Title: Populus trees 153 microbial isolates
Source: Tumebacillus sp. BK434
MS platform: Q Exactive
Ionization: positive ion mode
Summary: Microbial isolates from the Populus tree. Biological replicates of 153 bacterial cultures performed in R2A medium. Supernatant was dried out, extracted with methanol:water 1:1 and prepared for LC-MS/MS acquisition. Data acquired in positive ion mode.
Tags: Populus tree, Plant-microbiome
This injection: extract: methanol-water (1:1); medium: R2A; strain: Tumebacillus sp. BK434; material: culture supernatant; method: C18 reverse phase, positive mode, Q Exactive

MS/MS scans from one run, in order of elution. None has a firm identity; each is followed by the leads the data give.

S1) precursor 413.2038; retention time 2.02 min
big peaks (25-100%) at m/z 187.1079 [C8H15N2O3+], 199.1079 [C9H15N2O3+], 296.1608 [C14H22N3O4+], 324.1558 [C15H22N3O5+ (C3H7NO2 lost)].
mid-size peaks (5-25%) at m/z 114.0915 [C6H12NO+], 132.0656 [C5H10NO3+], 171.1131 [C8H15N2O2+], 325.1593.
small peaks (0-5%) at m/z 116.0707 [C5H10NO2+], 181.0974 [C9H13N2O2+], 188.1114, 278.1503 [C14H20N3O3+].
ID: C18H29N4O7+; most likely C18H28N4O7 as [M+H]+. No structure assigned. Estimated probability 0.82.

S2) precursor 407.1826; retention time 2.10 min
big peaks (25-100%) at m/z 323.1968 [C17H27N2O4+ (C3O3 lost)], 353.2075, 371.2180.
mid-size peaks (5-25%) at m/z 196.1333 [C11H18NO2+], 210.1127 [C11H16NO3+], 230.1389 [C11H20NO4+], 245.1862, 324.2003, 335.1968 [C18H27N2O4+ (C2O3 lost)], 389.1711 [C20H25N2O6+ (H2O lost)], 389.2284.
small peaks (0-5%) at m/z 104.0529, 164.1071 [C10H14NO+].
ID: Ion formula probably C20H27N2O7+. This scan alone may not settle the call. Estimated probability 0.78.

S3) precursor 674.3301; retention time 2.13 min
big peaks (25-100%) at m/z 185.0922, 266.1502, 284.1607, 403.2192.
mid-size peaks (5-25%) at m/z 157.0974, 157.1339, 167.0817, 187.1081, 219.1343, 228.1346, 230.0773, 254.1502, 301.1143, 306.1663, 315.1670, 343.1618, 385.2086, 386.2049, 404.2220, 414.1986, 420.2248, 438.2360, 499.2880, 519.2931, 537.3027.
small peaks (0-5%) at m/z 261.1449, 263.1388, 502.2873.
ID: Small ions: 167.0817 C8H11N2O2+, 157.1339 C8H17N2O+, 157.0974 C7H13N2O2+.

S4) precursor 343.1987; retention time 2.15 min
big peaks (25-100%) at m/z 343.1981 [C15H27N4O5+ precursor].
mid-size peaks (5-25%) at m/z 228.1709 [C11H22N3O2+], 254.1502 [C12H20N3O3+ (C3H7NO2 lost)], 272.1607 [C12H22N3O4+ (C3H5NO lost)], 325.1875 [C15H25N4O4+ (H2O lost)], 326.0663.
small peaks (0-5%) at m/z 115.0868 [C5H11N2O+], 116.0708 [C5H10NO2+], 129.1023 [C6H13N2O+], 132.1020 [C6H14NO2+], 184.1081 [C8H14N3O2+], 185.1287 [C9H17N2O2+], 208.1447 [C11H18N3O+], 209.1286 [C11H17N2O2+], 210.0920 [C14H12NO+], 212.1029 [C9H14N3O3+], 226.1553 [C11H20N3O2+], 230.1138 [C9H16N3O4+], 255.1339 [C12H19N2O4+ (C3H8N2O lost)], 270.0764, 273.1646, 275.0706, 293.0811, 297.1926 [C14H25N4O3+ (CH2O2 lost)], 298.0714, 303.0655, 316.0819, 326.1908.
ID: Ion formula probably C15H27N4O5+. Estimated probability 0.81.

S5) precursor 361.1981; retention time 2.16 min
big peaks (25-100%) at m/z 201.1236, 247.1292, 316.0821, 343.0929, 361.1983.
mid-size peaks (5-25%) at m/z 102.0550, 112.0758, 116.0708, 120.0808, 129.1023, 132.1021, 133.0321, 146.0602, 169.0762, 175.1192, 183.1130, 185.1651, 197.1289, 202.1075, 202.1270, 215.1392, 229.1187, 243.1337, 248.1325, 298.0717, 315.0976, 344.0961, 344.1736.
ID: Ion formula C16H29N2O7+; adduct and structure open. This scan alone may not settle the call.

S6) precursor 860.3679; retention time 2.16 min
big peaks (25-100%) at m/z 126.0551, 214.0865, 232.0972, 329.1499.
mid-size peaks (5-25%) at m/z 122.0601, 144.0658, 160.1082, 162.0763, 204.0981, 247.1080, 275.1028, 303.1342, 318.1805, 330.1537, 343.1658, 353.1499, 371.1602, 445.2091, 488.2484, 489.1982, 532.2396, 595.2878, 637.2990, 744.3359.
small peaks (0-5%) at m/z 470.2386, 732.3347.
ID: Small ions: 162.0763 C6H12NO4+, 160.1082 C6H14N3O2+, 144.0658 C6H10NO3+, 126.0551 C6H8NO2+, 122.0601 C7H8NO+.

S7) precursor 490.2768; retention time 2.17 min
big peaks (25-100%) at m/z 406.2342 [C21H32N3O5+ (CH8O4 lost)], 436.2447 [C22H34N3O6+ (3 H2O lost)], 454.2552 [C22H36N3O7+ (2 H2O lost)].
mid-size peaks (5-25%) at m/z 197.1286 [C10H17N2O2+], 202.1075 [C9H16NO4+], 232.1182 [C10H18NO5+], 277.1550, 287.1394, 295.1657 [C15H23N2O4+], 305.1496, 309.1811 [C16H25N2O4+], 323.1606, 328.2236 [C16H30N3O4+], 339.1919 [C17H27N2O5+], 407.2373, 418.2342 [C22H32N3O5+ (H8O4 lost)], 437.2477, 455.2587.
small peaks (0-5%) at m/z 196.0970 [C10H14NO3+], 214.1076 [C10H16NO4+], 331.1866 [C15H27N2O6+], 472.2664 [C22H38N3O8+ (H2O lost)].
ID: Ion formula probably C22H40N3O9+. This scan alone may not settle the call. Estimated probability 0.68.

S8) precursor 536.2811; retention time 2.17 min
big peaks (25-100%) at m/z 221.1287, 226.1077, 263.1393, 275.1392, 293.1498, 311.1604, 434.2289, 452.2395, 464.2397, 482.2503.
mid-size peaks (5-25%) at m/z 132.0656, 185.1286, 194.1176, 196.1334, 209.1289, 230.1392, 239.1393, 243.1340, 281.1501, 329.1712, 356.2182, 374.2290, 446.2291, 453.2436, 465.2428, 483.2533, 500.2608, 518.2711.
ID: Precursor loses H2O to 518.2711, 2 H2O to 500.2608, 3 H2O to 482.2503, C6H12O6 to 356.2182. Small ions: 132.0656 C5H10NO3+. Ranked ion formulas (unconfirmed): C23H42N3O11+ 0.42.

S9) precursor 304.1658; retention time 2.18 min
big peaks (25-100%) at m/z 136.0758 [C8H10NO+], 188.0708 [C11H10NO2+], 205.0974 [C11H13N2O2+ (C5H9NO lost)], 235.1443 [C13H19N2O2+ (C3H3NO lost)], 263.1393 [C14H19N2O3+ (C2H3N lost)].
mid-size peaks (5-25%) at m/z 112.0758 [C6H10NO+], 132.1020 [C6H14NO2+], 157.0974 [C7H13N2O2+], 190.1227 [C12H16NO+], 197.1286 [C10H17N2O2+], 243.1342, 264.1429, 299.0918, 304.1656 [C16H22N3O3+ precursor].
small peaks (0-5%) at m/z 107.0492 [C7H7O+], 128.1071 [C7H14NO+], 206.1008, 218.1179 [C13H16NO2+ (C3H6N2O lost)].
ID: Ion formula probably C16H22N3O3+. Estimated probability 0.84.

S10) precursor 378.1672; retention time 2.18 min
big peaks (25-100%) at m/z 120.0809 [C8H10N+], 166.0535 [C11H6N2+•], 185.0923 [C8H13N2O3+], 213.0872 [C9H13N2O4+], 263.1394 [C14H19N2O3+], 297.0536.
mid-size peaks (5-25%) at m/z 116.0707 [C5H10NO2+], 125.0711 [C6H9N2O+], 166.0865 [C9H12NO2+], 167.0818 [C8H11N2O2+], 185.1651, 186.0957, 196.0606 [C9H10NO4+], 264.1429, 265.1223, 301.1186 [C16H17N2O4+ (C2H7NO2 lost)], 315.0640, 343.1294 [C18H19N2O5+ (H2O + NH3 lost)], 360.1549 [C18H22N3O5+ (H2O lost)], 378.1664 [C18H24N3O6+ precursor].
small peaks (0-5%) at m/z 132.1020 [C6H14NO2+], 170.0812 [C8H12NO3+].
ID: [M+H]+ of C18H23N3O6; a weak lead is Asp-Pro-Phe, NC(CC(=O)O)C(=O)N1CCCC1C(=O)NC(Cc1ccccc1)C(=O)O or something close to it. Estimated probability 0.52.
Chance of each structure for C18H23N3O6 [M+H]+: Asp-Pro-Phe, NC(CC(=O)O)C(=O)N1CCCC1C(=O)NC(Cc1ccccc1)C(=O)O: 0.27; something else: 0.73

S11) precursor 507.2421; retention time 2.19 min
big peaks (25-100%) at m/z 265.1161 [C11H18N2NaO4+], 400.1881 [C21H26N3O5+].
mid-size peaks (5-25%) at m/z 147.0765 [C5H11N2O3+], 246.1451 [C10H20N3O4+], 261.1269 [C19H17O+], 266.1198, 336.1897 [C15H27N3NaO4+], 360.1953, 382.1774 [C21H24N3O4+].
small peaks (0-5%) at m/z 188.0354 [C10H6NO3+], 195.1131 [C10H15N2O2+], 300.0991.
ID: Ion formula probably C22H36N4NaO8+. This scan alone may not settle the call. Estimated probability 0.74.

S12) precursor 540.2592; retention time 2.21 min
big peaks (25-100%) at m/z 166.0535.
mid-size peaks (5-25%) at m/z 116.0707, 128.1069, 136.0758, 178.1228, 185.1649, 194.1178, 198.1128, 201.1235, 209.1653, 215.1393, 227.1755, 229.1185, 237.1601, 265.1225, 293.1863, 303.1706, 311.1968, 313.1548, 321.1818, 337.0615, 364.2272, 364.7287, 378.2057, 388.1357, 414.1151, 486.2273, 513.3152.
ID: Precursor loses C6H8O6 to 364.2272. Small ions: 136.0758 C8H10NO+, 128.1069 C7H14NO+, 116.0707 C5H10NO2+.

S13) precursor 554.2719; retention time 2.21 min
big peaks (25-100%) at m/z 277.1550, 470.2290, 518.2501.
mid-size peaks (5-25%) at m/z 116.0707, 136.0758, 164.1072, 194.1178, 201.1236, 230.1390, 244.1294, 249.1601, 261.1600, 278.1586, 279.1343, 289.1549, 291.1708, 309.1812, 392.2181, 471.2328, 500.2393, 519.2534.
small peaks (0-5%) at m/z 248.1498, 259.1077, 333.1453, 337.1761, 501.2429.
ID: Precursor loses 2 H2O to 518.2501, 3 H2O to 500.2393. Small ions: 164.1072 C10H14NO+, 136.0758 C8H10NO+, 116.0707 C5H10NO2+. Possible markers: 136.0758 (tyrosine immonium). Ranked ion formulas (unconfirmed): C26H40N3O10+ 0.38; C27H44N3O5S2+ 0.23.

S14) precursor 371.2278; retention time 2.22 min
big peaks (25-100%) at m/z 133.0860 [C6H13O3+].
mid-size peaks (5-25%) at m/z 132.1020, 177.1123 [C8H17O4+], 183.1130, 189.1234, 211.1443, 227.1392, 239.1029, 255.1342, 273.1447.
small peaks (0-5%) at m/z 208.0970, 211.1079.
ID: Ion formula probably C16H35O9+. This scan alone may not settle the call. Estimated probability 0.79.

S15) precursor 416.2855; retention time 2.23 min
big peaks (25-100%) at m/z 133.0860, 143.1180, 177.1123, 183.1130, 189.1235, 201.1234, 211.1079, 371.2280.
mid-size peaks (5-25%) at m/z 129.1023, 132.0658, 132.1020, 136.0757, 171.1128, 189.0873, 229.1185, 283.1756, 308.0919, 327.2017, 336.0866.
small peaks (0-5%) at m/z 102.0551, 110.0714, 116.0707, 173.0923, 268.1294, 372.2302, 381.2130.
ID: Ion formula probably C18H42NO9+. This scan alone may not settle the call. Much of the strong signal is not assigned to this ion.
